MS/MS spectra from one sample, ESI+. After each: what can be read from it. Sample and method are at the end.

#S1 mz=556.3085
DOMINANT: 155.082 [C7H11N2O2+] 212.103 [C9H14N3O3+] 283.177 [C13H23N4O3+] 329.182 [C14H25N4O5+]
MAJOR: 127.087 [C6H11N2O+] 311.171 [C13H27O8+] 386.201 [C11H28N7O8+] 401.203 453.284 [C21H37N6O5+] 481.279
Which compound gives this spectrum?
Ion formula probably C24H42N7O8+. This scan alone may not settle the call. Confidence 0.71. Eluted at 204 s.

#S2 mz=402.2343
DOMINANT: 129.103 [C6H13N2O+] 132.102 [C6H14NO2+]
MAJOR: 86.097 [C5H12N+] 143.118 [C7H15N2O+] 148.112 [C10H14N+] 157.098 [C7H13N2O2+] 165.139 [C10H17N2+] 189.124 [C8H17N2O3+]
MINOR: 72.081 [C4H10N+] 246.144
What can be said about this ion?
Ion C17H32N5O6+, likely [M+H]+ of C17H31N5O6; structure open. Confidence 0.88. Eluted at 204 s.
Chance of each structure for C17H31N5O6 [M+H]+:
CC(C)CC(NC(=O)CNC(=O)CNC(=O)C(NC(=O)CN)C(C)C)C(=O)O (in silico): 0.19
other: 0.81

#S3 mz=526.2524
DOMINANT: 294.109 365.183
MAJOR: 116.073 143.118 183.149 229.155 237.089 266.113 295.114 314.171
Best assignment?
Fragments with one fitting formula: 143.118 C7H15N2O+. Candidate ion formulas, none certain: C26H37N3NaO7+, score 0.32. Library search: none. Eluted at 204 s.

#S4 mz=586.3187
DOMINANT: 116.070 [C5H10NO2+] 143.118 [C7H15N2O+] 173.091 203.103 [C8H15N2O4+] 285.156 [C12H21N4O4+] 356.228 [C15H34NO8+]
MAJOR: 177.055 [C10H9O3+] 214.118 [C7H14N6O2+•] 271.140 384.225
What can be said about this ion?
Ion C25H44N7O9+, likely [M+H]+ of C25H43N7O9; structure open. Confidence 0.74. Eluted at 207 s.

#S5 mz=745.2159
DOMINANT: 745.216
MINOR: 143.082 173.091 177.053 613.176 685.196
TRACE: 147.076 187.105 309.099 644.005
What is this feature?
Losses from the precursor: C2H4O2 to 685.196, C5H8O4 to 613.176. Fragments with one fitting formula: 143.082 C6H11N2O2+. No confident formula. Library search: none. Eluted at 207 s.

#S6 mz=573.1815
DOMINANT: 177.055 [C10H9O3+]
MINOR: 70.066 129.102 145.028 [C9H5O2+] 155.083 173.094 178.058 228.133 230.113 309.097 [C15H17O7+]
Which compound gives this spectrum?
Ion formula probably C25H33O15+. This scan alone may not settle the call. Confidence 0.76. Eluted at 208 s.

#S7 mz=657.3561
DOMINANT: 345.177
MAJOR: 129.102 [C6H13N2O+] 157.097 171.077 [C7H11N2O3+] 214.119 [C9H16N3O3+] 270.145 [C12H20N3O4+] 285.192 [C13H25N4O3+] 346.181
MINOR: 175.108 [C7H15N2O3+] 657.353 [C28H49N8O10+ precursor]
What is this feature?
Ion formula probably C28H49N8O10+. Confidence 0.66. Eluted at 209 s.

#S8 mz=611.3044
DOMINANT: 442.230 [C19H32N5O7+]
MAJOR: 171.076 [C7H11N2O3+] 173.092 [C7H13N2O3+] 242.150 [C11H20N3O3+] 270.144 327.166 443.232
MINOR: 136.075 [C8H10NO+] 299.172 440.250
Which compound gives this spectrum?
Ion C27H43N6O10+, likely [M+H]+ of C27H42N6O10; structure open. This scan alone may not settle the call. Confidence 0.80. Eluted at 211 s.

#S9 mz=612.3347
DOMINANT: 171.076 [C7H11N2O3+] 270.145 [C12H20N3O4+] 327.166 442.229 [C19H32N5O7+]
MAJOR: 173.092 [C7H13N2O3+] 242.150 [C11H20N3O3+] 299.172 443.233
MINOR: 116.071 [C5H10NO2+] 143.082 [C6H11N2O2+]
Which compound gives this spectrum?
Ion formula probably C27H46N7O9+. Confidence 0.69. Eluted at 212 s.

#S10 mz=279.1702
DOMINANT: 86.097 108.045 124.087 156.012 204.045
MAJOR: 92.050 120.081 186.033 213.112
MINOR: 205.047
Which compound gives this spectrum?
Composition C15H23N2O3+; not identified further. Much of the strong signal is not assigned to this ion. Eluted at 212 s.

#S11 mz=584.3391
DOMINANT: 155.082 [C7H11N2O2+] 329.183 [C14H25N4O5+]
MAJOR: 129.103 [C6H13N2O+] 173.093 [C7H13N2O3+] 226.154 [C9H18N6O+•] 254.151 [C12H20N3O3+]
MINOR: 70.067 175.109 [C7H15N2O3+] 330.185 558.014
Annotation?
Ion C26H46N7O8+, likely [M+H]+ of C26H45N7O8; structure open. Confidence 0.87. Eluted at 214 s.
Chance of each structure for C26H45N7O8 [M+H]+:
CC(C)C(NC(=O)CNC(=O)C1CCCN1C(=O)C(NC(=O)C(NC(=O)CN)C(C)C)C(C)C)C(=O)NCC(=O)O (in silico): 0.15
other: 0.85

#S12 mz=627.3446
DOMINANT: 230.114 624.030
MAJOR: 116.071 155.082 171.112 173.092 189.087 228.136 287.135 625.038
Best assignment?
Fragments with one fitting formula: 155.082 C7H11N2O2+, 116.071 C5H10NO2+. No confident formula. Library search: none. Eluted at 215 s.

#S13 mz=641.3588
DOMINANT: 329.182
MAJOR: 129.103 [C6H13N2O+] 155.081 [C7H11N2O2+] 157.097 [C7H13N2O2+] 214.119 [C9H16N3O3+] 254.150 [C12H20N3O3+] 285.192 [C13H25N4O3+] 330.185
MINOR: 175.108 [C7H15N2O3+] 641.361 [C28H49N8O9+ precursor]
Best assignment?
[M+H]+ of C28H48N8O9; a weak lead is CC(C)C(NC(=O)CN)C(=O)NCC(=O)NC(C(=O)N1CCCC1C(=O)NCC(=O)NC(C(=O)NCC(=O)O)C(C)C)C(C)C or something close to it. Confidence 0.60. Eluted at 216 s.
Chance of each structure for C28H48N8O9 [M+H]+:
CC(C)C(NC(=O)CN)C(=O)NCC(=O)NC(C(=O)N1CCCC1C(=O)NCC(=O)NC(C(=O)NCC(=O)O)C(C)C)C(C)C: 0.60
other: 0.40

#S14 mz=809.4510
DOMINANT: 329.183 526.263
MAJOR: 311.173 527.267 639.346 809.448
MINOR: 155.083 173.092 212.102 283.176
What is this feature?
Fragments with one fitting formula: 173.092 C7H13N2O3+. No confident formula. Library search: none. Eluted at 217 s.

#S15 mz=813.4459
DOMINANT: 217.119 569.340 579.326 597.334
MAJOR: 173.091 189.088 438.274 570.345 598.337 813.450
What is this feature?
No confident formula. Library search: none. Eluted at 223 s.

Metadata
Organism: Acinonyx jubatus
Acquired on: maXis
Time: Day 11
Method: C18 positive ESI maXis
Health: unhealthy
Material: feces
Title: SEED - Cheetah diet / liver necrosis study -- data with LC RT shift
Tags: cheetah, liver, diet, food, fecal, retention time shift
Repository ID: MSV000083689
